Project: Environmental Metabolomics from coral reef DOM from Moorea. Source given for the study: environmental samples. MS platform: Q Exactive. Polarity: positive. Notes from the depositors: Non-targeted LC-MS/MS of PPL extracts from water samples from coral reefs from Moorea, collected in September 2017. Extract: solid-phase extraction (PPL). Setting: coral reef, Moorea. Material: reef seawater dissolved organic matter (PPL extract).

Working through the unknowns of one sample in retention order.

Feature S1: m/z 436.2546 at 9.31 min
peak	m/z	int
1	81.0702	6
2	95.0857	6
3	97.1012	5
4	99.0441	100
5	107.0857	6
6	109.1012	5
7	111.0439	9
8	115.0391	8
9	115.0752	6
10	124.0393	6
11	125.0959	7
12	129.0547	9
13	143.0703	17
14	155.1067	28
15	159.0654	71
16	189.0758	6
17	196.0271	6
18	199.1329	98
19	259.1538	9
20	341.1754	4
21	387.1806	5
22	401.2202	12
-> Ion formula probably C20H38NO9+. This scan alone may not settle the call. Estimated probability 0.60.
Peak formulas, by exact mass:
m/z 81.0702 C6H9+
m/z 95.0857 C7H11+
m/z 97.1012 C7H13+
m/z 99.0441 C5H7O2+
m/z 107.0857 C8H11+
m/z 109.1012 C8H13+
m/z 111.0439 C6H7O2+
m/z 115.0391 C5H7O3+
m/z 115.0752 C6H11O2+
m/z 125.0959 C8H13O+
m/z 129.0547 C6H9O3+
m/z 143.0703 C7H11O3+
m/z 155.1067 C9H15O2+
m/z 159.0654 C7H11O4+
m/z 189.0758 C8H13O5+
m/z 199.1329 C11H19O3+
m/z 259.1538 C13H23O5+ (C7H15NO4 lost)

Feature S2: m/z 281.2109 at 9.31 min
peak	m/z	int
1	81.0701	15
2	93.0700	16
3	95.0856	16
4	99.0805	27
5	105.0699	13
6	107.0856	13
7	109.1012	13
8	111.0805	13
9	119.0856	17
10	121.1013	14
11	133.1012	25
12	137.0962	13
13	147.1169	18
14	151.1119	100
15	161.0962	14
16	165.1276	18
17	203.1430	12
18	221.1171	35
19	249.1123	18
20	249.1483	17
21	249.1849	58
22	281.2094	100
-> Precursor loses CH4O to 249.1849. Small ions: 165.1276 C11H17O+, 151.1119 C10H15O+, 147.1169 C11H15+, 137.0962 C9H13O+, 133.1012 C10H13+, 121.1013 C9H13+, 119.0856 C9H11+, 111.0805 C7H11O+, 109.1012 C8H13+, 107.0856 C8H11+, 105.0699 C8H9+, 99.0805 C6H11O+, 95.0856 C7H11+, 93.0700 C7H9+, 81.0701 C6H9+. Formula: undetermined. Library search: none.

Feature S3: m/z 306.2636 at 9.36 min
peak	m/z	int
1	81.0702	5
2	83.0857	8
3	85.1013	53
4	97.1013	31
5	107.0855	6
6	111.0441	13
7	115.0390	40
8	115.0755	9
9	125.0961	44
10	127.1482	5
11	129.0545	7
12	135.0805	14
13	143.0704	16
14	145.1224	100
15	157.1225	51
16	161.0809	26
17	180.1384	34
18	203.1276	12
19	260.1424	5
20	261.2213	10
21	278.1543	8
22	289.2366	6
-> Ion formula probably C16H36NO4+. Estimated probability 0.76.
Peak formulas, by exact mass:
m/z 81.0702 C6H9+
m/z 83.0857 C6H11+
m/z 85.1013 C6H13+
m/z 97.1013 C7H13+
m/z 107.0855 C8H11+ (C8H25NO4 lost)
m/z 111.0441 C6H7O2+ (C10H29NO2 lost)
m/z 115.0390 C5H7O3+ (C11H29NO lost)
m/z 115.0755 C6H11O2+ (C10H25NO2 lost)
m/z 125.0961 C8H13O+ (C8H23NO3 lost)
m/z 127.1482 C9H19+ (C7H17NO4 lost)
m/z 129.0545 C6H9O3+ (C10H27NO lost)
m/z 135.0805 C9H11O+ (C7H25NO3 lost)
m/z 143.0704 C7H11O3+ (C9H25NO lost)
m/z 145.1224 C8H17O2+ (C8H19NO2 lost)
m/z 157.1225 C9H17O2+ (C7H19NO2 lost)
m/z 161.0809 C7H13O4+ (C9H23N lost)
m/z 289.2366 C16H33O4+ (NH3 lost)

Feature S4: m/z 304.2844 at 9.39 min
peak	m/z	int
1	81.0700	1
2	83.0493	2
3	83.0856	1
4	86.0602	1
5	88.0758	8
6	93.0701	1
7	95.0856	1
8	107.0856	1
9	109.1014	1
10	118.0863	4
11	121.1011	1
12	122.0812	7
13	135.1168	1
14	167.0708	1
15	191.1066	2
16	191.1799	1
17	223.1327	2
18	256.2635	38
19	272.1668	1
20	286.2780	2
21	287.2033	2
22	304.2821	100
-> Ranked ion formulas (unconfirmed): C17H38NO3+ 0.64. Under C17H38NO3+: fragment formulas: 256.2635 C16H34NO+, 122.0812 C4H12NO3+, 118.0863 C5H12NO2+, 88.0758 C4H10NO+, 83.0493 C5H7O+. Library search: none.

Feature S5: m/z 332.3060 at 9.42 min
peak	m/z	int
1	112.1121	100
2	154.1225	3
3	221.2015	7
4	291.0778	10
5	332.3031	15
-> Ion formula probably C21H38N3+. Estimated probability 0.81.
Peak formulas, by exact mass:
m/z 112.1121 C7H14N+
m/z 221.2015 C14H25N2+ (C7H13N lost)
m/z 332.3031 precursor

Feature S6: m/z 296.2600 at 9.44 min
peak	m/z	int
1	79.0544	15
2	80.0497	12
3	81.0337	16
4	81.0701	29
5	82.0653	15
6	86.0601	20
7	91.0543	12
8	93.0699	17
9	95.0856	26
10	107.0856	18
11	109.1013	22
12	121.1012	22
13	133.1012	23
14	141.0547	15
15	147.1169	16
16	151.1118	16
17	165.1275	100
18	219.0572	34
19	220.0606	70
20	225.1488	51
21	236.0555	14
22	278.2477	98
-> Ion formula probably C18H34NO2+. Estimated probability 0.70.
Peak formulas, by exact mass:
m/z 79.0544 C6H7+
m/z 80.0497 C5H6N+
m/z 81.0337 C5H5O+
m/z 81.0701 C6H9+
m/z 82.0653 C5H8N+
m/z 86.0601 C4H8NO+
m/z 91.0543 C7H7+
m/z 93.0699 C7H9+
m/z 95.0856 C7H11+
m/z 107.0856 C8H11+ (C10H23NO2 lost)
m/z 109.1013 C8H13+ (C10H21NO2 lost)
m/z 121.1012 C9H13+ (C9H21NO2 lost)
m/z 133.1012 C10H13+ (C8H21NO2 lost)
m/z 147.1169 C11H15+ (C7H19NO2 lost)
m/z 151.1118 C10H15O+ (C8H19NO lost)
m/z 165.1275 C11H17O+ (C7H17NO lost)
m/z 278.2477 C18H32NO+ (H2O lost)

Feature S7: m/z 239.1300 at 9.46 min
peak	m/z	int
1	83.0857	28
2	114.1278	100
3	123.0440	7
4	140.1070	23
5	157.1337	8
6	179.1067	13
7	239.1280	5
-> Small ions: 83.0857 C6H11+. Formula: undetermined. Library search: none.

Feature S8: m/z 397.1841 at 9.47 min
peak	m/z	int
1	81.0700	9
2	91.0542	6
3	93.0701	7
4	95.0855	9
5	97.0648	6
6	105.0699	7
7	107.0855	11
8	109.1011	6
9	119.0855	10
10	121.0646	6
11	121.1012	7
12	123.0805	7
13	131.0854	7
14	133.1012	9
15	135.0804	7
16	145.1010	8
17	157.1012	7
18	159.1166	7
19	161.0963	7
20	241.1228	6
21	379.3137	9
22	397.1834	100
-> C18H30NaO8+; most likely C18H30O8 as [M+Na]+. No structure assigned. This scan alone may not settle the call. Estimated probability 0.86.
Peak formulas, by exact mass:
m/z 81.0700 C6H9+
m/z 91.0542 C7H7+
m/z 93.0701 C7H9+
m/z 95.0855 C7H11+
m/z 97.0648 C6H9O+
m/z 105.0699 C8H9+
m/z 107.0855 C8H11+
m/z 109.1011 C8H13+
m/z 119.0855 C9H11+
m/z 121.0646 C8H9O+
m/z 121.1012 C9H13+
m/z 123.0805 C8H11O+
m/z 131.0854 C10H11+
m/z 133.1012 C10H13+
m/z 135.0804 C9H11O+
m/z 145.1010 C11H13+
m/z 157.1012 C12H13+
m/z 159.1166 C12H15+
m/z 161.0963 C11H13O+
m/z 241.1228 C16H17O2+ (C2H13NaO6 lost)
m/z 397.1834 precursor

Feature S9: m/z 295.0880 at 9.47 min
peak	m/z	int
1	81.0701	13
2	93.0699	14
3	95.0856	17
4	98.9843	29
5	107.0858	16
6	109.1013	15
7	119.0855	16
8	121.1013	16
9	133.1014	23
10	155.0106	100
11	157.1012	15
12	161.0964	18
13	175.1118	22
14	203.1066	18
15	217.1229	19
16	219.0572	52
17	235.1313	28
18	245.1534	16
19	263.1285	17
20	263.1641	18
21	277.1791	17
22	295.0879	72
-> Small ions: 157.1012 C12H13+, 95.0856 C7H11+, 93.0699 C7H9+, 81.0701 C6H9+. Formula: undetermined. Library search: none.

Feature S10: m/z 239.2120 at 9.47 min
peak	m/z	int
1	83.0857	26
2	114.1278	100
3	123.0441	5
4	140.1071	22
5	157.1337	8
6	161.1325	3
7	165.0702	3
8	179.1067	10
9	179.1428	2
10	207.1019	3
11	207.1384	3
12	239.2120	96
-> Ion formula probably C14H27N2O+. Another ion of the same compound would help confirm this. Estimated probability 0.76.
Peak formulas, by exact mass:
m/z 83.0857 C6H11+ (C8H16N2O lost)
m/z 114.1278 C7H16N+ (C7H11NO lost)
m/z 140.1071 C8H14NO+ (C6H13N lost)
m/z 157.1337 C8H17N2O+ (C6H10 lost)
m/z 239.2120 precursor

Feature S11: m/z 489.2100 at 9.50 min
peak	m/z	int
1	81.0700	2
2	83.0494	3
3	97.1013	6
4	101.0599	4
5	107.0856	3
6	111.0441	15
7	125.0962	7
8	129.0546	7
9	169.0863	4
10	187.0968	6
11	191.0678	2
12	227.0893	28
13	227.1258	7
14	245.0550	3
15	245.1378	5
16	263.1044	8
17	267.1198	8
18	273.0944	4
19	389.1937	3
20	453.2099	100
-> Small ions: 129.0546 C6H9O3+, 125.0962 C8H13O+, 111.0441 C6H7O2+, 97.1013 C7H13+. Ranked ion formulas (unconfirmed): C24H34NaO9+ 0.15. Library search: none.

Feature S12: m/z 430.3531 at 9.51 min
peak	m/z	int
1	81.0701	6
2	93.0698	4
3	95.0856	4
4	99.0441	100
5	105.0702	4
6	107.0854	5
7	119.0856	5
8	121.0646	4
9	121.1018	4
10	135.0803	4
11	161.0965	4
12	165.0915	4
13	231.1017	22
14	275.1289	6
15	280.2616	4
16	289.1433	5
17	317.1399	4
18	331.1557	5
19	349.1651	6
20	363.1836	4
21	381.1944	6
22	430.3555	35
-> Ranked ion formulas (unconfirmed): C24H48NO5+ 0.72. Under C24H48NO5+: peaks explained: 121.0646 C8H9O+, 119.0856 C9H11+, 107.0854 C8H11+, 99.0441 C5H7O2+, 95.0856 C7H11+, 93.0698 C7H9+, 81.0701 C6H9+. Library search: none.

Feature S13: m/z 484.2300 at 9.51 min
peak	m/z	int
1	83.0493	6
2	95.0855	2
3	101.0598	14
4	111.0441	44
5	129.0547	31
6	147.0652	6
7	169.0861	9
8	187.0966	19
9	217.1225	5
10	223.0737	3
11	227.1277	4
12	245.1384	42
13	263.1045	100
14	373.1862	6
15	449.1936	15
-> Precursor loses H2O + NH3 to 449.1936. Small ions: 129.0547 C6H9O3+, 111.0441 C6H7O2+, 101.0598 C5H9O2+, 83.0493 C5H7O+. Ranked ion formulas (unconfirmed): C20H39NO10P+ 0.23. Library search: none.

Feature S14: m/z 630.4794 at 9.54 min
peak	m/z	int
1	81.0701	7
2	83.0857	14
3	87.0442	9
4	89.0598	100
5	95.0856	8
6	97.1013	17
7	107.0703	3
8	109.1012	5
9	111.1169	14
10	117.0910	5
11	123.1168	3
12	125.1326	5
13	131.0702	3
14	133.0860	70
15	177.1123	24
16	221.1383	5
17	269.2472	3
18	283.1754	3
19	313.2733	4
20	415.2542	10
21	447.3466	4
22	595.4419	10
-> Ion formula probably C31H68NO11+. Estimated probability 0.78.
Peak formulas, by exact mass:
m/z 81.0701 C6H9+
m/z 83.0857 C6H11+
m/z 87.0442 C4H7O2+
m/z 89.0598 C4H9O2+
m/z 95.0856 C7H11+
m/z 97.1013 C7H13+
m/z 109.1012 C8H13+
m/z 111.1169 C8H15+
m/z 117.0910 C6H13O2+
m/z 125.1326 C9H17+
m/z 133.0860 C6H13O3+
m/z 177.1123 C8H17O4+
m/z 221.1383 C10H21O5+
m/z 415.2542 C18H39O10+
m/z 595.4419 C31H63O10+ (H2O + NH3 lost)
Possible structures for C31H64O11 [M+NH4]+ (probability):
CCCCCCCCCCCOCCOCCOCCOCCOCCOCCOCCOCCOCCOCCO (0.30)
CCCCCCCCCCOCC(C)OCCOCCOCCOCCOCCOCCOCCOCCOCCO (in silico) (0.04)
not listed (0.66)

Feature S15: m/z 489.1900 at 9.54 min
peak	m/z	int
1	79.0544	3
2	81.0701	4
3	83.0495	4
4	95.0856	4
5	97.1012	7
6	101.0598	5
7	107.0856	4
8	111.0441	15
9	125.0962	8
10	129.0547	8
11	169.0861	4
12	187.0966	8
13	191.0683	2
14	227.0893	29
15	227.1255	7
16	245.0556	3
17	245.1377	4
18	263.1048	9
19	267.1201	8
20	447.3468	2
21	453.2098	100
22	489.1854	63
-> Small ions: 129.0547 C6H9O3+, 125.0962 C8H13O+, 111.0441 C6H7O2+, 101.0598 C5H9O2+, 97.1012 C7H13+. Formula: undetermined. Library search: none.

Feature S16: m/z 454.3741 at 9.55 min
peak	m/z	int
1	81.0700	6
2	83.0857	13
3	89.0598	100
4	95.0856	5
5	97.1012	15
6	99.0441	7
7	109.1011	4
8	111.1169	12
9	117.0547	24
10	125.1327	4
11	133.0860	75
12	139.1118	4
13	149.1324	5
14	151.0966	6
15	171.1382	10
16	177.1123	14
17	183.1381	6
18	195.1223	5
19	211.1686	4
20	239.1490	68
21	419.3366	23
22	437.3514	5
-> Tentatively CCCCCCCCCCCOCCOCCOCCOCCOCCOCCO or a related isomer (C23H48O7, [M+NH4]+). Estimated probability 0.52.
Peak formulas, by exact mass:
m/z 81.0700 C6H9+
m/z 83.0857 C6H11+
m/z 89.0598 C4H9O2+
m/z 95.0856 C7H11+
m/z 97.1012 C7H13+
m/z 99.0441 C5H7O2+
m/z 109.1011 C8H13+
m/z 111.1169 C8H15+
m/z 117.0547 C5H9O3+
m/z 125.1327 C9H17+
m/z 133.0860 C6H13O3+
m/z 139.1118 C9H15O+
m/z 149.1324 C11H17+
m/z 151.0966 C6H15O4+
m/z 171.1382 C10H19O2+
m/z 177.1123 C8H17O4+
m/z 183.1381 C11H19O2+
m/z 195.1223 C8H19O5+
m/z 211.1686 C13H23O2+
m/z 239.1490 C10H23O6+
m/z 419.3366 C23H47O6+ (H2O + NH3 lost)

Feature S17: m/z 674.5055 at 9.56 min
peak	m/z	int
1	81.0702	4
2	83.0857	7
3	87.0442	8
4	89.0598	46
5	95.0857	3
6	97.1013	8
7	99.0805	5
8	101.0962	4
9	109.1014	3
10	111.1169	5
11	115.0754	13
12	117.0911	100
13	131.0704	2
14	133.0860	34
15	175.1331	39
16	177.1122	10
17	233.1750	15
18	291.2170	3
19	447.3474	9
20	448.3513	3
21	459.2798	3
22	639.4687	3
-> Likely PPG (11), CC(O)COC(C)COC(C)COC(C)COC(C)COC(C)COC(C)COC(C)COC(C)COC(C)COC(C)CO or a close isomer (C33H68O12, [M+NH4]+). Likely class: Organooxygen compounds. Estimated probability 0.75.
Peak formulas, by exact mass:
m/z 83.0857 C6H11+
m/z 87.0442 C4H7O2+
m/z 89.0598 C4H9O2+
m/z 97.1013 C7H13+
m/z 99.0805 C6H11O+
m/z 111.1169 C8H15+
m/z 115.0754 C6H11O2+
m/z 117.0911 C6H13O2+
m/z 133.0860 C6H13O3+
m/z 175.1331 C9H19O3+
m/z 177.1122 C8H17O4+
m/z 233.1750 C12H25O4+
Possible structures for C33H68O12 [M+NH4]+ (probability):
PPG (11), CC(O)COC(C)COC(C)COC(C)COC(C)COC(C)COC(C)COC(C)COC(C)COC(C)COC(C)CO (0.49)
not listed (0.51)

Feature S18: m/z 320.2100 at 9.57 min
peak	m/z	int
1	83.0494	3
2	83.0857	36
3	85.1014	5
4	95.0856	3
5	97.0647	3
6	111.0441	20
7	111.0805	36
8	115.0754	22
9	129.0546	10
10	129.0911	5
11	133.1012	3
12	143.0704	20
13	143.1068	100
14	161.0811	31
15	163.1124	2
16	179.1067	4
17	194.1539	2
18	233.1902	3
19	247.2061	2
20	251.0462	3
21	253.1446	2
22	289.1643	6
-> Small ions: 143.1068 C8H15O2+, 115.0754 C6H11O2+, 111.0805 C7H11O+, 111.0441 C6H7O2+, 85.1014 C6H13+, 83.0857 C6H11+. Formula: undetermined. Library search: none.

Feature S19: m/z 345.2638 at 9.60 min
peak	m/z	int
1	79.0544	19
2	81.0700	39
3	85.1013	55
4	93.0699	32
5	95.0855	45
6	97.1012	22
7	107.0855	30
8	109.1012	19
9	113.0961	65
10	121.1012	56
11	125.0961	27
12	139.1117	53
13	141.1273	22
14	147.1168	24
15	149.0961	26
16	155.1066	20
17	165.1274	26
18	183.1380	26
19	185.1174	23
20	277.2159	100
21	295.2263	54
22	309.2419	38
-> A weak lead: FA 18:1;O3 methyl ester, C19H36O5, [M+H]+. Estimated probability 0.54.
Peak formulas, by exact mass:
m/z 79.0544 C6H7+
m/z 81.0700 C6H9+
m/z 85.1013 C6H13+
m/z 93.0699 C7H9+
m/z 95.0855 C7H11+
m/z 97.1012 C7H13+
m/z 107.0855 C8H11+
m/z 109.1012 C8H13+
m/z 113.0961 C7H13O+
m/z 121.1012 C9H13+
m/z 125.0961 C8H13O+
m/z 139.1117 C9H15O+
m/z 141.1273 C9H17O+
m/z 147.1168 C11H15+ (C8H22O5 lost)
m/z 149.0961 C10H13O+ (C9H24O4 lost)
m/z 155.1066 C9H15O2+ (C10H22O3 lost)
m/z 165.1274 C11H17O+ (C8H20O4 lost)
m/z 183.1380 C11H19O2+ (C8H18O3 lost)
m/z 185.1174 C10H17O3+ (C9H20O2 lost)
m/z 277.2159 C18H29O2+ (CH8O3 lost)
m/z 295.2263 C18H31O3+ (CH6O2 lost)
m/z 309.2419 C19H33O3+ (2 H2O lost)

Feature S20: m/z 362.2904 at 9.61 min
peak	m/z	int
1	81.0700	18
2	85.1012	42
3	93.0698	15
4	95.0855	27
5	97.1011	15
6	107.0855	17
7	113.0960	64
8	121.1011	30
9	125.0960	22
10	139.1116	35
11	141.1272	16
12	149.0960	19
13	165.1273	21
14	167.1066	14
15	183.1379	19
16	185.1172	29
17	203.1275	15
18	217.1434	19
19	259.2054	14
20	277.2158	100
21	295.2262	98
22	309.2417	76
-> A weak lead: FA 18:1;O3 methyl ester, C19H36O5, [M+NH4]+. Estimated probability 0.56.
Peak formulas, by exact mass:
m/z 81.0700 C6H9+
m/z 85.1012 C6H13+
m/z 93.0698 C7H9+
m/z 95.0855 C7H11+
m/z 97.1011 C7H13+
m/z 107.0855 C8H11+
m/z 113.0960 C7H13O+
m/z 121.1011 C9H13+
m/z 125.0960 C8H13O+
m/z 139.1116 C9H15O+
m/z 141.1272 C9H17O+
m/z 149.0960 C10H13O+
m/z 165.1273 C11H17O+ (C8H23NO4 lost)
m/z 167.1066 C10H15O2+ (C9H25NO3 lost)
m/z 183.1379 C11H19O2+ (C8H21NO3 lost)
m/z 185.1172 C10H17O3+ (C9H23NO2 lost)
m/z 203.1275 C10H19O4+ (C9H21NO lost)
m/z 217.1434 C11H21O4+ (C8H19NO lost)
m/z 259.2054 C18H27O+ (CH13NO4 lost)
m/z 277.2158 C18H29O2+ (CH11NO3 lost)
m/z 295.2262 C18H31O3+ (CH9NO2 lost)
m/z 309.2417 C19H33O3+ (2 H2O + NH3 lost)

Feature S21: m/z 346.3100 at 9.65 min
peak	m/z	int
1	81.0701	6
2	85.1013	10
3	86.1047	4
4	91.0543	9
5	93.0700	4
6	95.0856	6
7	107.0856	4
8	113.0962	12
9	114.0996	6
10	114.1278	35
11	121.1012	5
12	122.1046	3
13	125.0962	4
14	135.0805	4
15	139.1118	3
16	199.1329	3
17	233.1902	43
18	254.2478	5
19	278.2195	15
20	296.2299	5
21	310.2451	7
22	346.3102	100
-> The ion is C23H40NO+. This scan alone may not settle the call. Estimated probability 0.91.
Peak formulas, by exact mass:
m/z 81.0701 C6H9+
m/z 85.1013 C6H13+
m/z 91.0543 C7H7+
m/z 93.0700 C7H9+
m/z 95.0856 C7H11+
m/z 107.0856 C8H11+
m/z 113.0962 C7H13O+
m/z 114.1278 C7H16N+
m/z 121.1012 C9H13+
m/z 125.0962 C8H13O+
m/z 135.0805 C9H11O+
m/z 139.1118 C9H15O+
m/z 233.1902 C16H25O+ (C7H15N lost)
m/z 254.2478 C16H32NO+ (C7H8 lost)
m/z 346.3102 precursor

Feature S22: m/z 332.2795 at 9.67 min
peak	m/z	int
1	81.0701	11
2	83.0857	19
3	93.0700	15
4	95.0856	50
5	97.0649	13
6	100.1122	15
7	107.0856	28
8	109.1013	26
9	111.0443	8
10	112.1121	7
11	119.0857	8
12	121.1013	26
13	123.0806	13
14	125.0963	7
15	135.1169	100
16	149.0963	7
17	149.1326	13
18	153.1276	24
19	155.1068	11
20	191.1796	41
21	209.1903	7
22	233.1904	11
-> C18H38NO4+; most likely C18H34O4 as [M+NH4]+. No structure assigned. Estimated probability 0.86.
Peak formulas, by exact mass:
m/z 81.0701 C6H9+
m/z 83.0857 C6H11+
m/z 93.0700 C7H9+
m/z 95.0856 C7H11+
m/z 97.0649 C6H9O+
m/z 107.0856 C8H11+
m/z 109.1013 C8H13+
m/z 111.0443 C6H7O2+
m/z 119.0857 C9H11+
m/z 121.1013 C9H13+
m/z 123.0806 C8H11O+
m/z 125.0963 C8H13O+
m/z 135.1169 C10H15+ (C8H23NO4 lost)
m/z 149.0963 C10H13O+ (C8H25NO3 lost)
m/z 149.1326 C11H17+ (C7H21NO4 lost)
m/z 153.1276 C10H17O+ (C8H21NO3 lost)
m/z 155.1068 C9H15O2+ (C9H23NO2 lost)
m/z 233.1904 C16H25O+ (C2H13NO3 lost)
Possible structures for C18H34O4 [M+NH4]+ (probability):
CC(C)CC(C)(C#CC(C)(CC(C)C)OCCO)OCCO (0.29)
not listed (0.71)
